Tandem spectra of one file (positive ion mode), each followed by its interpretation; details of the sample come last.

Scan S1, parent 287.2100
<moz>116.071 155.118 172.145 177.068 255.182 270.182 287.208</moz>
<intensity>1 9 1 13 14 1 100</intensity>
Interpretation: Fragments with one fitting formula: 155.118 C8H15N2O+, 116.071 C5H10NO2+. No confident formula. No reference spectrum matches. It comes off at 227 s.

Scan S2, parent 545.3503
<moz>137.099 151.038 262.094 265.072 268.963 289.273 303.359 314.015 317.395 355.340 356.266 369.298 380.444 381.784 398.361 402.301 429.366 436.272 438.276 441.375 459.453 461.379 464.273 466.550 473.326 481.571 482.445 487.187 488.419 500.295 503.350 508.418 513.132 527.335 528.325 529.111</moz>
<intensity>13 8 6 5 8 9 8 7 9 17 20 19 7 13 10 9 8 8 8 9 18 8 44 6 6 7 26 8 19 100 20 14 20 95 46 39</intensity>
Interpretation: Mass differences fit NH3 to 528.325, C2H7N to 500.295. No confident formula. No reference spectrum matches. It comes off at 168 s.

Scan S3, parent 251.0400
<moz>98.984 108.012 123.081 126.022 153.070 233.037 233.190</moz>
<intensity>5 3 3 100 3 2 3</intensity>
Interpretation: Possibly a dimer of the ion at 126.022. Tentative formulas, best first: C12H12ClN2S+, score 0.19. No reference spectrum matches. It comes off at 188 s.

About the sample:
Sample origin: Mus musculus
Instrument: LTQ Orbitrap Velos
Run details: time: 2 days; material: lung; method: lipidomics LC-MS/MS positive mode, LTQ Orbitrap Velos
Dataset: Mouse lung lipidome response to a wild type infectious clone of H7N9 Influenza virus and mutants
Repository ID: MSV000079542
